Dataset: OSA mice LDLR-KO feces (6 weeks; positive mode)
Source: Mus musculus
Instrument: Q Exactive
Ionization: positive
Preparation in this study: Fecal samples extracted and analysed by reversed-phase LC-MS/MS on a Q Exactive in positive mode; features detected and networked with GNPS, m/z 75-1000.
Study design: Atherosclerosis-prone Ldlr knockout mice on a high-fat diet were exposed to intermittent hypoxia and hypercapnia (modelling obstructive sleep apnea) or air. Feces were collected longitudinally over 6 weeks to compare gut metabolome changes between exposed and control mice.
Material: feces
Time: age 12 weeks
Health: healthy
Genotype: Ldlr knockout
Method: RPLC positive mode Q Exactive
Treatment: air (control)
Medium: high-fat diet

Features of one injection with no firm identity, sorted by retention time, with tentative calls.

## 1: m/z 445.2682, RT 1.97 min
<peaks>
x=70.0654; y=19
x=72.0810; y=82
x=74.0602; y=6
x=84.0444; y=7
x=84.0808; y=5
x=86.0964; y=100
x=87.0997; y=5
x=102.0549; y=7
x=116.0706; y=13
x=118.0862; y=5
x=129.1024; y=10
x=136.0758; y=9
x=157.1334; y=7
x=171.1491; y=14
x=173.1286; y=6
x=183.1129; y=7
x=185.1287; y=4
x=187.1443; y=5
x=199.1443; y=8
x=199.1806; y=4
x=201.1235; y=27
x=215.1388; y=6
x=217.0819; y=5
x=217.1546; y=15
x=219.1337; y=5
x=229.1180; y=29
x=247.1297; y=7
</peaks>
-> Small ions: 118.0862 C5H12NO2+, 116.0706 C5H10NO2+, 102.0549 C4H8NO2+, 86.0964 C5H12N+, 84.0808 C5H10N+, 84.0444 C4H6NO+, 74.0602 C3H8NO+, 72.0810 C4H10N+, 70.0654 C4H8N+. Often a marker: 86.0964 (leucine or isoleucine immonium), 70.0654 (proline immonium); isomers are possible. Ranked ion formulas (unconfirmed): C25H37N2O5+ (score 0.15, explains 100%). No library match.

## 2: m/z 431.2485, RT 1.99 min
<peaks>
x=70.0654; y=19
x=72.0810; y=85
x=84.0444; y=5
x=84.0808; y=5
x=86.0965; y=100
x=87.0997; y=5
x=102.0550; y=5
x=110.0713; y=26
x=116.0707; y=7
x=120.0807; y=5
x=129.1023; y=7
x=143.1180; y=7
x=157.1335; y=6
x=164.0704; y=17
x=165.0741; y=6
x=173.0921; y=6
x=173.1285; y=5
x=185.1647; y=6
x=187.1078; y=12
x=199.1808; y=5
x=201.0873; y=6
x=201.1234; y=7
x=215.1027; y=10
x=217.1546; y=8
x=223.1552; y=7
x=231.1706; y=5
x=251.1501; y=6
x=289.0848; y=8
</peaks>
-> Tentatively CCC(C)C(N)C(=O)NC(C)C(=O)NC(C(=O)NC(CCC(=O)O)C(=O)O)C(C)C or a related isomer (C19H34N4O7, [M+H]+).
Fragment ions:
70.0654: C4H8N+
72.0810: C4H10N+
84.0444: C4H6NO+
84.0808: C5H10N+
86.0965: C5H12N+
102.0550: C4H8NO2+
110.0713: C5H8N3+
116.0707: C5H10NO2+
120.0807: C8H10N+
129.1023: C6H13N2O+
143.1180: C7H15N2O+
157.1335: C8H17N2O+
164.0704: C9H10NO2+
173.0921: C7H13N2O3+
173.1285: C8H17N2O2+
185.1647: C10H21N2O+
187.1078: C8H15N2O3+
199.1808: C11H23N2O+
201.0873: C8H13N2O4+
201.1234: C9H17N2O3+
215.1027: C9H15N2O4+
217.1546: C10H21N2O3+
231.1706: C11H23N2O3+

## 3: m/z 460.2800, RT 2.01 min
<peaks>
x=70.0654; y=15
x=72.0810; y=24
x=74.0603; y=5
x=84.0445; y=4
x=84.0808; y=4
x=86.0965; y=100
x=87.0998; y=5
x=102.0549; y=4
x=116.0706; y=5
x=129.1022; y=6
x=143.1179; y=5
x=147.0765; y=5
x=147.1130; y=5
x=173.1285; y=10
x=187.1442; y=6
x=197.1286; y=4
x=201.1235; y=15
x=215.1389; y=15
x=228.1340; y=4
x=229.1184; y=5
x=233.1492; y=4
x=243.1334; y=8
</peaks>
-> Ion C20H38N5O7+, likely [M+H]+ of C20H37N5O7; structure open. This scan alone may not settle the call.
Fragment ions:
70.0654: C4H8N+
72.0810: C4H10N+
74.0603: C3H8NO+
84.0445: C4H6NO+
84.0808: C5H10N+
86.0965: C5H12N+
102.0549: C4H8NO2+
116.0706: C5H10NO2+
129.1022: C6H13N2O+
143.1179: C7H15N2O+
147.0765: C5H11N2O3+
147.1130: C6H15N2O2+
173.1285: C8H17N2O2+
187.1442: C9H19N2O2+
197.1286: C10H17N2O2+
201.1235: C9H17N2O3+
215.1389: C10H19N2O3+
228.1340: C10H18N3O3+
229.1184: C10H17N2O4+
233.1492: C10H21N2O4+
243.1334: C11H19N2O4+

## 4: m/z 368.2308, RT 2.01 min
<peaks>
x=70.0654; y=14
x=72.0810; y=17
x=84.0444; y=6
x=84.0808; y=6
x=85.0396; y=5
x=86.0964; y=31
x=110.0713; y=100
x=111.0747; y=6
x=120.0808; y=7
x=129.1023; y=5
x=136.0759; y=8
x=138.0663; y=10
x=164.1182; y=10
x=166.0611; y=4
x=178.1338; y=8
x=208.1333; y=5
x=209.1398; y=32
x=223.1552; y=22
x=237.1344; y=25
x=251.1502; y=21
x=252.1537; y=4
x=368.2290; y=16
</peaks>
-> Ion C17H30N5O4+, likely [M+H]+ of C17H29N5O4; structure open.
Candidates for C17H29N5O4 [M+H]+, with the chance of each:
CC(C)CC(NC(=O)C(NC(=O)C(N)Cc1cnc[nH]1)C(C)C)C(=O)O: 0.12
CCC(C)C(NC(=O)C(NC(=O)C(N)Cc1cnc[nH]1)C(C)C)C(=O)O: 0.09
none of these: 0.79
Fragment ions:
70.0654: C4H8N+
72.0810: C4H10N+
84.0444: C4H6NO+
84.0808: C5H10N+
85.0396: C3H5N2O+
86.0964: C5H12N+
110.0713: C5H8N3+
120.0808: C8H10N+
129.1023: C6H13N2O+
136.0759: C8H10NO+
138.0663: C6H8N3O+
164.1182: C9H14N3+
166.0611: C7H8N3O2+
178.1338: C10H16N3+
208.1333: C12H18NO2+
209.1398: C10H17N4O+
223.1552: C11H19N4O+
237.1344: C11H17N4O2+
251.1502: C12H19N4O2+
368.2290: C17H30N5O4+ precursor

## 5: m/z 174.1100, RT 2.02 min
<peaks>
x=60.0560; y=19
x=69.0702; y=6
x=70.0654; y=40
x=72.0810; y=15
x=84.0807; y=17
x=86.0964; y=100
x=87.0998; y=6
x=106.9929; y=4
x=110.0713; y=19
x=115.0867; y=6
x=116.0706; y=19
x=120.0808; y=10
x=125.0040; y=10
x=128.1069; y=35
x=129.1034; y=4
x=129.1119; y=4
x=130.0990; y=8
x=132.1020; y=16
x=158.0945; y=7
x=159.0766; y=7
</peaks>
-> Small ions: 116.0706 C5H10NO2+, 115.0867 C5H11N2O+. No formula scored well. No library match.

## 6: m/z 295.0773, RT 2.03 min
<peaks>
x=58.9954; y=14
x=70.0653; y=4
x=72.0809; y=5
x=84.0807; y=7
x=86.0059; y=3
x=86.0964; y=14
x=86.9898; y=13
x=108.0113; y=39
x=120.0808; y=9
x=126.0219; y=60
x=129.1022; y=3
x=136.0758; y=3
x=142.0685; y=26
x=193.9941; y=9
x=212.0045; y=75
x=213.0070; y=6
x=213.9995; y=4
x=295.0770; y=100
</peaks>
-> Ion C10H19N2O4S2+, likely [M+H]+ of C10H18N2O4S2; structure open. Class: Carboxylic acids and derivatives.
Candidates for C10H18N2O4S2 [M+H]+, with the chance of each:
CCC(C)C1=NC(C(=O)NCCS(=O)(=O)O)CS1: 0.48
none of these: 0.52
Fragment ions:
58.9954: C2H3S+
70.0653: C4H8N+
72.0809: C4H10N+
84.0807: C5H10N+
86.0059: C3H4NS+
86.0964: C5H12N+
86.9898: C3H3OS+
108.0113: C2H6NO2S+
120.0808: C8H10N+
126.0219: C2H8NO3S+
129.1022: C6H13N2O+
136.0758: C8H10NO+
142.0685: C7H12NS+
193.9941: C5H8NO3S2+
212.0045: C5H10NO4S2+ loss of C5H9N
213.9995: C8H8NO2S2+ loss of C2H11NO2
295.0770: C10H19N2O4S2+ precursor

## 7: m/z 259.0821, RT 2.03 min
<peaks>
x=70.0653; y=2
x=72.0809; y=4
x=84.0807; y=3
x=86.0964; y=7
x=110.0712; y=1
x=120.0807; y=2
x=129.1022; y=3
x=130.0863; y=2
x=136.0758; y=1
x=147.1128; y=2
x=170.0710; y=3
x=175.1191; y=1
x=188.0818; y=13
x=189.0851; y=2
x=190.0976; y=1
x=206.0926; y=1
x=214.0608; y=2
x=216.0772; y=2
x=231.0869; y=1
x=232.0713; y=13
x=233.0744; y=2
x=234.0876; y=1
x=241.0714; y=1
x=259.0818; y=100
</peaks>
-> Ion C12H11N4O3+, likely [M+H]+ of C12H10N4O3; structure open.
Candidates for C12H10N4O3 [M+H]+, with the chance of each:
11-hydroxylumichrome, Cc1cc2nc3[nH]c(=O)[nH]c(=O)c3nc2cc1CO: 0.17
8-methoxy-7-methyl-1H-benzo[g]pteridine-2,4-dione, COc1cc2nc3[nH]c(=O)[nH]c(=O)c3nc2cc1C: 0.04
8-(hydroxymethyl)-7-methyl-1H-benzo[g]pteridine-2,4-dione, Cc1cc2nc3c(=O)[nH]c(=O)nc-3[nH]c2cc1CO (in silico): 0.03
none of these: 0.76
Fragment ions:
170.0710: C10H8N3+ loss of C2H3NO3
188.0818: C10H10N3O+ loss of C2HNO2
214.0608: C11H8N3O2+ loss of CH3NO
216.0772: C11H10N3O2+ loss of HNCO
231.0869: C11H11N4O2+ loss of CO
232.0713: C11H10N3O3+ loss of HCN
241.0714: C12H9N4O2+ loss of H2O
259.0818: C12H11N4O3+ precursor

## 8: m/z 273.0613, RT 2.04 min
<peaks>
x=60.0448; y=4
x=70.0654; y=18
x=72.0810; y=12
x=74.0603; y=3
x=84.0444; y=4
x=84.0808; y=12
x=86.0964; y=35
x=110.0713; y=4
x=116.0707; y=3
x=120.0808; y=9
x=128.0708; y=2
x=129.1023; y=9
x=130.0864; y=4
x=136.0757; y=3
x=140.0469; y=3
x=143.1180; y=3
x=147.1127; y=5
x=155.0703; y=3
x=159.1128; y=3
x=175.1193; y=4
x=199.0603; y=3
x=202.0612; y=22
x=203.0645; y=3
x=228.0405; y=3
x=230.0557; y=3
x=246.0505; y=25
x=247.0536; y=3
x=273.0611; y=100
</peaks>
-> Reads as metal adduct ion.
